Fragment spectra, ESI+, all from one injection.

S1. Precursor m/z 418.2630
95.087; 30% = C7H11+
107.083; 18%
109.100; 21% = C8H13+
119.081; 14%
122.028; 30% = C3H8NO2S+
125.095; 24% = C8H13O+
134.099; 17% = C6H16NS+
139.112; 15% = C9H15O+
148.088; 15%
148.118; 15%
161.090; 15%
164.044; 15%
174.124; 14%
197.150; 17%
208.121; 15%
212.116; 16%
241.197; 19%
249.174; 17%
255.187; 17%
263.211; 16%
269.093; 15%
273.195; 37%
277.221; 16% = C15H33O2S+
279.201; 31%
289.173; 20%
331.262; 14%
337.213; 16%
347.201; 14% = C21H31O2S+ (H9NO3 lost)
354.164; 16%
358.204; 22% = C18H32NO4S+ (C3H8O lost)
386.688; 14%
398.308; 20%
399.161; 14%
400.254; 30% = C21H38NO4S+ (H2O lost)
416.248; 100%
418.263; 62% = precursor
Interpretation: Best ion formula, uncertain: C21H40NO5S+. This scan alone may not settle the call. Confidence 0.75. tR 5.0 min.

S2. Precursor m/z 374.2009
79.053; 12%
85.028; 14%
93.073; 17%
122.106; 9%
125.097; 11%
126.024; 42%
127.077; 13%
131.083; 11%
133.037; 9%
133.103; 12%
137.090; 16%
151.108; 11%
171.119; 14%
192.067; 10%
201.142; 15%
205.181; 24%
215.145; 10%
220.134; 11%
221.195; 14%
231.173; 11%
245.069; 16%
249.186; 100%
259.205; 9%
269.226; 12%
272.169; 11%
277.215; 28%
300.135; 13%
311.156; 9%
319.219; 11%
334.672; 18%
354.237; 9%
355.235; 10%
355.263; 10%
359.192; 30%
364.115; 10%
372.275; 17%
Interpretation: Mass differences fit C8H13NO5 to 171.119. By mass alone: 127.077 C7H11O2+. tR 5.1 min.

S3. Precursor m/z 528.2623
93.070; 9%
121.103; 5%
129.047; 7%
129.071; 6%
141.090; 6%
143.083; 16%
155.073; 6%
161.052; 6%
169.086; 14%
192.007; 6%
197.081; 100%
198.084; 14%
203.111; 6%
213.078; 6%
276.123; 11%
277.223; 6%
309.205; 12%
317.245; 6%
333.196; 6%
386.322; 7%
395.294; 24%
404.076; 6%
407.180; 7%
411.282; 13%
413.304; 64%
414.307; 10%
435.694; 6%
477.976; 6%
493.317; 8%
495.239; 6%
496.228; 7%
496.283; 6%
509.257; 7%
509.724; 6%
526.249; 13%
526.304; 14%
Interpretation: Best ion formula, uncertain: C22H42NO13+. The call may need more than this one scan. tR 5.7 min.

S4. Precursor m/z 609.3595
109.095; 14%
115.054; 9% = C9H7+
126.021; 10%
145.120; 10%
155.084; 8% = C12H11+
159.118; 10% = C12H15+
168.067; 9%
189.171; 13%
269.188; 11% = C19H25O+
271.205; 19% = C19H27O+
318.167; 9%
415.317; 38% = C27H43O3+
416.335; 15%
433.332; 100% = C27H45O4+
434.330; 17%
435.258; 9% = C21H39O9+
453.271; 16% = C21H41O10+
462.266; 15%
469.262; 11%
470.259; 12%
471.277; 56%
472.284; 16%
477.287; 10% = C27H41O7+
480.281; 9%
487.267; 13%
489.289; 35% = C28H41O7+
490.292; 26%
507.290; 10% = C28H43O8+
512.201; 9%
568.233; 8%
569.245; 50%
570.260; 9%
585.248; 9%
587.254; 28%
590.258; 11%
609.365; 10% = precursor
Interpretation: Best ion formula, uncertain: C33H53O10+. This scan alone may not settle the call. Confidence 0.81. tR 5.8 min.

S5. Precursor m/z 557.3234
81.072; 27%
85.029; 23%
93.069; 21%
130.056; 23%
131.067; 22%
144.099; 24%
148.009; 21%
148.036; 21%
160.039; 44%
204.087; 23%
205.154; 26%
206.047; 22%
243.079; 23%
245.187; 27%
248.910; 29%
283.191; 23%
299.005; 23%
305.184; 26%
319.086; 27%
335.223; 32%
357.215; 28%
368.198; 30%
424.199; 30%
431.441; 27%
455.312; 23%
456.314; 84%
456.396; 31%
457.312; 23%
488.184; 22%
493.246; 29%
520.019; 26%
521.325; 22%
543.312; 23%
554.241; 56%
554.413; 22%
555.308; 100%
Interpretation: By mass alone: 85.029 C4H5O2+, 81.072 C6H9+. tR 5.8 min.

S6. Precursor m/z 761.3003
232.071; 3%
240.122; 3%
268.305; 3%
271.154; 4%
284.114; 3%
299.139; 100% = C17H19N2O3+
300.143; 16%
301.147; 3%
306.155; 5% = C13H24NO7+
336.279; 3%
475.166; 48%
476.169; 10%
477.182; 7%
656.190; 4%
670.226; 3%
759.296; 5%
761.308; 5% = precursor
Interpretation: [M+H]+ of C39H44N4O12; a weak lead is Bilirubin glucuronide, C=CC1=C(C)C(=Cc2[nH]c(Cc3[nH]c(C=C4NC(=O)C(C)=C4C=C)c(C)c3CCC(=O)O)c(CCC(=O)OC3OC(C(=O)O)C(O)C(O)C3O)c2C)NC1=O or something close to it. Class: Tetrapyrroles and derivatives. Confidence 0.52. tR 6.0 min.
Structure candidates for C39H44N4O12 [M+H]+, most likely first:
  Bilirubin glucuronide, C=CC1=C(C)C(=Cc2[nH]c(Cc3[nH]c(C=C4NC(=O)C(C)=C4C=C)c(C)c3CCC(=O)O)c(CCC(=O)OC3OC(C(=O)O)C(O)C(O)C3O)c2C)NC1=O, p=23%
  mono(glucosyluronic acid)bilirubin, C=CC1=C(C)C(=Cc2[nH]c(Cc3[nH]c(C=C4NC(=O)C(C)=C4C=C)c(C)c3CCC(=O)OC3OC(C(=O)O)C(O)C(O)C3O)c(CCC(=O)O)c2C)NC1=O, p=21%
  C=CC1=C(C)C(=Cc2[nH]c(Cc3[nH]c(C=C4NC(=O)C(C)=C4C=C)c(C)c3CCC(=O)O)c(CCC(=O)OC3C(O)C(O)OC(C(=O)O)C3O)c2C)NC1=O, p=3%
  C=CC1=C(C)C(=Cc2[nH]c(Cc3[nH]c(C=C4NC(=O)C(C)=C4C=C)c(C)c3CCC(=O)O)c(CCC(=O)OC3C(O)OC(C(=O)O)C(O)C3O)c2C)NC1=O, p=3%
  something else, p=50%

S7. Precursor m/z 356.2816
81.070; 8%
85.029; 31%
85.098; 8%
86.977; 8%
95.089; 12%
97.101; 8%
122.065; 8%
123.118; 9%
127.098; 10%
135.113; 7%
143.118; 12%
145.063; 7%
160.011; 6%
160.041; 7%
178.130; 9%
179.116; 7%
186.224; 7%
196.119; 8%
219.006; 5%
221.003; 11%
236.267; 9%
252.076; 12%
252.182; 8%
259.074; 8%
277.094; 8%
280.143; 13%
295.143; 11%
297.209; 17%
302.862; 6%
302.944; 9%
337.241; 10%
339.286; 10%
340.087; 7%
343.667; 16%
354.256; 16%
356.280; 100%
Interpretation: Ion formula C20H38NO4+; adduct and structure open. This scan alone may not settle the call. tR 6.0 min.

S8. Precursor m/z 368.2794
81.068; 1%
85.028; 19% = C4H5O2+
85.101; 1%
86.016; 1%
86.024; 1% = C3H4NO2+
95.087; 1% = C7H11+
109.060; 1%
110.971; 1%
119.086; 1% = C9H11+
120.089; 1%
123.091; 1%
130.087; 1%
144.101; 1% = C7H14NO2+
165.162; 1%
176.112; 1%
181.085; 1% = C10H13O3+
189.163; 4% = C14H21+
207.170; 1%
212.151; 1%
215.184; 1%
267.164; 1%
277.118; 1%
305.216; 1%
308.115; 1%
309.215; 1%
310.117; 1%
334.667; 1%
338.107; 1%
339.220; 1%
339.240; 1%
340.199; 1%
345.703; 1%
355.776; 1%
356.820; 1%
366.254; 2%
368.280; 100% = precursor
Interpretation: Best ion formula, uncertain: C21H38NO4+. Class: Fatty Acyls. Confidence 0.83. tR 6.1 min.

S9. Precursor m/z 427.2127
99.081; 14% = C6H11O+
126.024; 13%
133.071; 12%
136.933; 9%
138.018; 8%
146.859; 8%
149.132; 8% = C11H17+
153.090; 11%
158.074; 9%
223.132; 13%
233.073; 9%
255.194; 12%
255.255; 9%
263.160; 12% = C14H24NaO3+
264.121; 11%
280.223; 9%
293.150; 12%
296.056; 8%
309.853; 16%
327.136; 33%
329.248; 60% = C20H34NaO2+ (H2O4S lost)
335.128; 10%
341.177; 9%
343.219; 12%
345.244; 14% = C20H34NaO3+ (H2O3S lost)
346.836; 14%
347.256; 94% = C20H36NaO3+ (SO3 lost)
348.250; 12%
349.151; 10%
374.286; 9%
382.173; 9%
385.237; 14%
410.209; 13%
425.214; 21%
425.249; 14%
427.210; 100% = precursor
Interpretation: Best ion formula, uncertain: C20H36NaO6S+. This scan alone may not settle the call. Confidence 0.71. tR 6.3 min.

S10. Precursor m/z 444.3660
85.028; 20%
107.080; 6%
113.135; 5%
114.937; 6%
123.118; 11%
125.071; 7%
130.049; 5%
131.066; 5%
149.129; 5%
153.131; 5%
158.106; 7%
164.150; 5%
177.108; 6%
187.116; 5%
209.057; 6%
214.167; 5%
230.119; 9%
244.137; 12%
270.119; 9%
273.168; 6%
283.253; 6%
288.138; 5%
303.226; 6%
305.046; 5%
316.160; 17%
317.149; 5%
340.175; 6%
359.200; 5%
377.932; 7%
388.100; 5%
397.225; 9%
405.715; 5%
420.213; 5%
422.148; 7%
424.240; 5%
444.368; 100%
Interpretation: Best ion formula, uncertain: C25H50NO5+. This scan alone may not settle the call. tR 6.5 min.

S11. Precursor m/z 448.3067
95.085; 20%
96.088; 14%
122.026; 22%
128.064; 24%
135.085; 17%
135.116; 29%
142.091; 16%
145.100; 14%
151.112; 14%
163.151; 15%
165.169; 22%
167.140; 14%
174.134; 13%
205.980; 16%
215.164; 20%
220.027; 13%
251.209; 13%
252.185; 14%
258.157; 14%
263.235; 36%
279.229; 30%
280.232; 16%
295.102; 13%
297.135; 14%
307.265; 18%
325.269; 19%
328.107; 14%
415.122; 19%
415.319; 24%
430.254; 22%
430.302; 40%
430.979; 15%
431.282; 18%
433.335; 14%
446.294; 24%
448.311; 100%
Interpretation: Best ion formula, uncertain: C23H46NO5S+. This scan alone may not settle the call. tR 6.6 min.

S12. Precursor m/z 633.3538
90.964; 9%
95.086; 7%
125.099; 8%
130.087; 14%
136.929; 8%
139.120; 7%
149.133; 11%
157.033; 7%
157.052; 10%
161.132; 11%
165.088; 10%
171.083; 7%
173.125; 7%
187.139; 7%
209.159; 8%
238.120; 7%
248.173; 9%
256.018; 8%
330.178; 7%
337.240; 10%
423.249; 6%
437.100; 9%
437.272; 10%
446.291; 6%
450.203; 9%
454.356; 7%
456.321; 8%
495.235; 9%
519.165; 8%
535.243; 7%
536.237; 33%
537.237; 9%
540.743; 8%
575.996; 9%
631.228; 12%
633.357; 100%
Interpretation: By mass alone: 149.133 C11H17+, 95.086 C7H11+. tR 6.7 min.

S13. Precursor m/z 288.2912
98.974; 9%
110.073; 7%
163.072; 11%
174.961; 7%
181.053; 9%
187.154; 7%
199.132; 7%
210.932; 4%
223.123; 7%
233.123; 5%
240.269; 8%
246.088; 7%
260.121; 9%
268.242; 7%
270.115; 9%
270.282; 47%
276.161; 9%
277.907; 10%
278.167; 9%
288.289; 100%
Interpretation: Ion formula C17H38NO2+; adduct and structure open. This scan alone may not settle the call. tR 6.7 min.

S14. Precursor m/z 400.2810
85.021; 5%
95.085; 14% = C7H11+
109.101; 7% = C8H13+
119.088; 5%
127.052; 5%
133.061; 100% = C4H9N2O3+
133.105; 6%
134.066; 6%
138.021; 8%
164.081; 7% = C8H10N3O+
172.083; 6%
179.108; 5% = C11H15O2+
189.005; 8%
201.979; 6%
211.203; 7%
237.164; 12% = C18H21+
240.237; 5%
249.098; 9%
259.118; 6%
261.100; 7%
267.238; 5%
268.228; 14% = C16H30NO2+
294.263; 5%
295.182; 8%
305.258; 11% = C19H33N2O+ (CH5NO4 lost)
309.884; 11%
327.961; 6%
331.272; 9%
332.183; 5%
338.085; 12%
357.007; 6%
360.177; 6%
366.093; 7%
380.328; 8%
397.758; 6%
398.304; 7%
Interpretation: Best ion formula, uncertain: C20H38N3O5+. Confidence 0.58. tR 6.8 min.
Structure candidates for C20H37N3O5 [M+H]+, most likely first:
  CCCCCCCCCCCCCC(=O)NCC(=O)NC(CC(N)=O)C(=O)O, p=38%
  CCCCCCCCCCCCCC(=O)NCC(=O)NCC(=O)NCC(=O)O, p=5%
  something else, p=57%

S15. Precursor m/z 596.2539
126.027; 31%
133.100; 11% = C10H13+
147.114; 11%
159.116; 8% = C12H15+
203.178; 11% = C15H23+
219.135; 9%
226.169; 9%
227.173; 15%
241.192; 11% = C18H25+
243.209; 18% = C18H27+
320.245; 10%
330.017; 9%
337.258; 36%
357.250; 9%
385.349; 14%
401.334; 29%
462.266; 100%
463.278; 18%
472.299; 11%
478.262; 29%
480.276; 65%
481.274; 11% = C26H41O8+
498.285; 73% = C26H44NO6S+ (H2O4S lost)
499.327; 13%
500.284; 13%
501.386; 9%
559.362; 15%
560.401; 9%
561.387; 23%
562.391; 14%
575.380; 14%
578.346; 10%
586.308; 10%
593.125; 10%
593.283; 10%
594.359; 15%
Interpretation: Best ion formula, uncertain: C26H46NO10S2+. Class: Steroids and steroid derivatives. Confidence 0.80. tR 7.0 min.
Structure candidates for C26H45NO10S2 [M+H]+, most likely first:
  3-Sulfocholyltaurine, CC(CCC(=O)NCCS(=O)(=O)O)C1CCC2C3C(O)CC4CC(OS(=O)(=O)O)CCC4(C)C3CC(O)C12C, p=7%
  CC(CCC(=O)NCCS(=O)(=O)O)C1CCC2C3C(OS(=O)(=O)O)CC4CC(O)CCC4(C)C3CC(O)C12C, p=4%
  CC(CCC(=O)NCCS(=O)(=O)O)C1CCC2C3C(OS(=O)(=O)O)C(O)C4CC(O)CCC4(C)C3CCC12C, p=3%
  something else, p=86%

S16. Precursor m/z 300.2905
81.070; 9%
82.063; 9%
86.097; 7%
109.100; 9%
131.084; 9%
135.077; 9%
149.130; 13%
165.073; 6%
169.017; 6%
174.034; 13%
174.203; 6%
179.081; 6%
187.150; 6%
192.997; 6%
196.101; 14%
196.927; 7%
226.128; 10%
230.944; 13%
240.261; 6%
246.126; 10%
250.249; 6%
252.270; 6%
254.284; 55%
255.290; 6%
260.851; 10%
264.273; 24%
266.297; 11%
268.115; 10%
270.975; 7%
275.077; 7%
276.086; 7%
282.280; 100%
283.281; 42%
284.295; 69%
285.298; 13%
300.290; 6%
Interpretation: Likely formula C18H37NO2 ([M+H]+, ion C18H38NO2+). tR 7.1 min.

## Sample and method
Source: Mus musculus
MS platform: maXis
Preparation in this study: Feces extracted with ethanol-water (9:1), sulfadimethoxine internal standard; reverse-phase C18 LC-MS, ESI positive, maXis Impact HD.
Strain: C57Bl/6
Health: NASH, obesity, ABX
Material: feces
Time: 6 months
Extract: ethanol-water (9:1)
Method: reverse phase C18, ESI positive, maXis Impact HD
Treatment: high-fat diet
Antibiotics: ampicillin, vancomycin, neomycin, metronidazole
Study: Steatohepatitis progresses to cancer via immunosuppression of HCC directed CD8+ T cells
